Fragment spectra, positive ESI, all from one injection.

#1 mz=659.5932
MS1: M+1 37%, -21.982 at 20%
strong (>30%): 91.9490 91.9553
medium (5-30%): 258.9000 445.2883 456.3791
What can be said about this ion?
Likely inorganic or metal-containing ion. Confidence 0.65. Eluted at 18.8 min. Energy setting: 27.5.

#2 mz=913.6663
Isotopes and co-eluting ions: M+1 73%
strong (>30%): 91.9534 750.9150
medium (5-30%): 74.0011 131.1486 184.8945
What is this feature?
Composition C57H94KO6+; not identified further. This ion alone may not settle the call. Much of the strong signal is not assigned to this ion. Eluted at 18.8 min. Energy setting: 27.5.

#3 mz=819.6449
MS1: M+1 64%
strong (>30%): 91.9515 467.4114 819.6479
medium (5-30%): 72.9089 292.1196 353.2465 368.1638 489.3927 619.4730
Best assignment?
Best ion formula, uncertain: C51H88NaO6+. This ion alone may not settle the call. Eluted at 18.9 min. Energy setting: 27.5.

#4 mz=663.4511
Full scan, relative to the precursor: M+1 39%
strong (>30%): 495.2645 [C30H40O4P+ (C12H24 lost)] 551.3328 [C34H48O4P+ (C8H16 lost)]
medium (5-30%): 91.9491 91.9550 439.2034 [C26H32O4P+] 563.9940 610.7406
What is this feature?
[M+H]+ of C42H63O4P; probably Tris(2,4-di-tert-butylphenyl)phosphate, CC(C)(C)c1ccc(OP(=O)(Oc2ccc(C(C)(C)C)cc2C(C)(C)C)Oc2ccc(C(C)(C)C)cc2C(C)(C)C)c(C(C)(C)C)c1 or a near isomer. Confidence 0.83. Eluted at 18.9 min. Energy setting: 27.5.
Candidates for C42H63O4P [M+H]+, with the chance of each: Tris(2,4-di-tert-butylphenyl)phosphate, CC(C)(C)c1ccc(OP(=O)(Oc2ccc(C(C)(C)C)cc2C(C)(C)C)Oc2ccc(C(C)(C)C)cc2C(C)(C)C)c(C(C)(C)C)c1: 0.38; tris(3,5-ditert-butylphenyl) phosphate, CC(C)(C)c1cc(OP(=O)(Oc2cc(C(C)(C)C)cc(C(C)(C)C)c2)Oc2cc(C(C)(C)C)cc(C(C)(C)C)c2)cc(C(C)(C)C)c1: 0.07; other: 0.55

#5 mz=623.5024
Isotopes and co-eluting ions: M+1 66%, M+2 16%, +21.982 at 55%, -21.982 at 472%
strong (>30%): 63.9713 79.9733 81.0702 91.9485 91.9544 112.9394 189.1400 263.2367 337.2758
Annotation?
Composition C39H68NaO4+; not identified further. This ion alone may not settle the call. Much of the strong signal is not assigned to this ion. Eluted at 18.9 min. Energy setting: 27.5.

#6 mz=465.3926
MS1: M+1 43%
strong (>30%): 57.0705 [C4H9+] 91.9520 465.3921 [precursor]
medium (5-30%): 50.0204 59.0813 65.9122 71.0857 [C5H11+] 81.0701 [C6H9+] 83.0856 [C6H11+] 95.0861 [C7H11+] 127.1125 [C8H15O+] 135.1168 [C10H15+]
What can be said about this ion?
Composition C29H53O4+; not identified further. Class: Glycerolipids. This scan alone may not settle the call. Confidence 0.94. Eluted at 18.9 min. Energy setting: 27.5.

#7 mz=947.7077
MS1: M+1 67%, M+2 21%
strong (>30%): 947.7138 [precursor]
medium (5-30%): 67.0549 [C5H7+] 81.0702 [C6H9+] 91.0551 [C7H7+] 91.9489 93.0702 [C7H9+] 95.0859 [C7H11+] 337.2732 597.4929 [C39H65O4+] 619.4730 643.4712 645.4884 667.4718 669.4874
weak (<5%): 79.0548 [C6H7+] 91.9551 107.0865 [C8H11+] 109.1018 [C8H13+] 119.0866 [C9H11+] 121.1022 [C9H13+] 133.1019 [C10H13+] 135.1180 [C10H15+] 325.2147 [C20H30NaO2+] 327.2312 351.2311 621.4909 623.5072 647.5093 [C43H67O4+]
What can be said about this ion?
Best ion formula, uncertain: C61H96NaO6+. Eluted at 18.9 min. Energy setting: 27.5.

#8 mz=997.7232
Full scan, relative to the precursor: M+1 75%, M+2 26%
strong (>30%): 669.4878 997.7285 [precursor]
medium (5-30%): 79.0546 [C6H7+] 81.0703 [C6H9+] 91.0546 [C7H7+] 91.9509 93.0705 [C7H9+] 95.0860 [C7H11+] 105.0706 [C8H9+] 119.0863 [C9H11+] 131.0867 [C10H11+] 351.2306 [C22H32NaO2+] 647.5052 693.4889 717.4864
weak (<5%): 69.0702 [C5H9+] 107.0861 [C8H11+] 109.1020 [C8H13+] 110.8520 110.8597 117.0708 [C9H9+] 121.1017 123.1178 [C9H15+] 133.1024 [C10H13+] 145.1022 [C11H13+] 159.1179 [C12H15+] 161.1336 [C12H17+] 671.5124
Identity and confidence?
Best ion formula, uncertain: C65H98NaO6+. Eluted at 18.9 min. Energy setting: 27.5.

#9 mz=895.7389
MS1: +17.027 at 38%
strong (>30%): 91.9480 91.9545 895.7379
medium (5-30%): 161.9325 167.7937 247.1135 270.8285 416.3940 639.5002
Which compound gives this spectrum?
Composition C55H100NaO7+; not identified further. This scan alone may not settle the call. Much of the strong signal is not assigned to this ion. Eluted at 18.9 min. Energy setting: 27.5.

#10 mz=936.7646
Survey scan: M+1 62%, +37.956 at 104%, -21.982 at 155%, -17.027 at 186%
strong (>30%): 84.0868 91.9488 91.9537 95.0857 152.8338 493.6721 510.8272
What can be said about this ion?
Best ion formula, uncertain: C57H103NNaO7+. This ion alone may not settle the call. Much of the strong signal is not assigned to this ion. Eluted at 18.9 min. Energy setting: 27.5.

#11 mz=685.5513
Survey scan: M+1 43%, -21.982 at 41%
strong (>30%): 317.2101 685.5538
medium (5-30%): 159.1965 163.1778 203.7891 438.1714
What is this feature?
No formula scored well. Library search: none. Eluted at 18.9 min. Energy setting: 27.5.

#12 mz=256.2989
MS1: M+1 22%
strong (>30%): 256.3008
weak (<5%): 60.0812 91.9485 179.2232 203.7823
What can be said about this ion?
Best ion formula, uncertain: C17H38N+. Eluted at 18.9 min. Energy setting: 27.5.

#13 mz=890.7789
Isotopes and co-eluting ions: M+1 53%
strong (>30%): 71.0857 [C5H11+] 79.0545 [C6H7+] 81.0701 [C6H9+] 91.9480 91.9536 95.0856 [C7H11+] 99.0806 [C6H11O+] 109.1022 [C8H13+] 279.2343 [C18H31O2+] 488.5513 577.5179 [C37H69O4+] 617.5165 [C39H69O5+]
medium (5-30%): 80.0608 83.0855 [C6H11+] 94.9777 190.1304
What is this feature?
Best ion formula, uncertain: C55H104NO7+. Eluted at 19.0 min. Energy setting: 27.5.

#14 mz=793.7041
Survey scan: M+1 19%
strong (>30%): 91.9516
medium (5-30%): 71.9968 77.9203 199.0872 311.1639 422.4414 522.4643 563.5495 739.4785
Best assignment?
Best ion formula, uncertain: C48H93N2O6+. This ion alone may not settle the call. Much of the strong signal is not assigned to this ion. Eluted at 19.0 min. Energy setting: 27.5.

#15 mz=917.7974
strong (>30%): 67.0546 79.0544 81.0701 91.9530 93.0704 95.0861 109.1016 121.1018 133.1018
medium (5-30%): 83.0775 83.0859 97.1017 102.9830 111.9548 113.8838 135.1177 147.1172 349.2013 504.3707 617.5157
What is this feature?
Best ion formula, uncertain: C57H106NO7+. The selected precursor is its M+1 isotope peak. Confidence 0.76. The spectrum may be mixed. Eluted at 19.0 min. Energy setting: 27.5.

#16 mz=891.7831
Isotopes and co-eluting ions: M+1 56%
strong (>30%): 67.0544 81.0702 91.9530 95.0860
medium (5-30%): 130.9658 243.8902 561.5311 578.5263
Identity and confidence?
Composition C55H104NO7+; not identified further. The selected precursor is its M+1 isotope peak. Confidence 0.96. Eluted at 19.0 min. Energy setting: 27.5.

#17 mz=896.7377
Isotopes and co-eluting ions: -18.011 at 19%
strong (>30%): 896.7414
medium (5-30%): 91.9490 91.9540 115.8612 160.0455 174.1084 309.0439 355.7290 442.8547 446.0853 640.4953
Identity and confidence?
Best ion formula, uncertain: C55H100NaO7+. The selected precursor is its M+1 isotope peak. Eluted at 19.0 min. Energy setting: 27.5.

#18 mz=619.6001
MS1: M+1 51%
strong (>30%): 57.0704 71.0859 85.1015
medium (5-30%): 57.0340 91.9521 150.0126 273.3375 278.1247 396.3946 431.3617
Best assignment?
Low-mass fragments fit 85.1015 C6H13+, 71.0859 C5H11+, 57.0704 C4H9+, 57.0340 C3H5O+. Candidate ion formulas, none certain: C41H79O3+, score 0.29. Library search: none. Eluted at 19.0 min. Energy setting: 27.5.

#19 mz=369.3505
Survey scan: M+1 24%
strong (>30%): 369.3524 [precursor]
medium (5-30%): 80.8991 81.0704 [C6H9+] 83.0858 [C6H11+] 91.9526 95.0859 [C7H11+] 107.0869 [C8H11+] 109.1021 [C8H13+] 113.9335 123.1172 [C9H15+] 124.0559 135.1182 [C10H15+] 147.1174 [C11H15+] 161.1329 [C12H17+] 175.1496 [C13H19+ (C14H26 lost)] 206.2240 215.1806 [C16H23+ (C11H22 lost)] 259.2428 [C19H31+ (C8H14 lost)]
Best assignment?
Tentatively 5-beta-cholestan-3-beta,6-beta-diol, CC(C)CCCC(C)C1CCC2C3CC(O)C4CC(O)CCC4(C)C3CCC12C or a related isomer (C27H48O2, [M+H-2H2O]+). Confidence 0.65. Eluted at 19.0 min. Energy setting: 27.5.

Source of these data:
MS platform: Thermo Q Exactive Orbitrap
Run type: pooled QC
This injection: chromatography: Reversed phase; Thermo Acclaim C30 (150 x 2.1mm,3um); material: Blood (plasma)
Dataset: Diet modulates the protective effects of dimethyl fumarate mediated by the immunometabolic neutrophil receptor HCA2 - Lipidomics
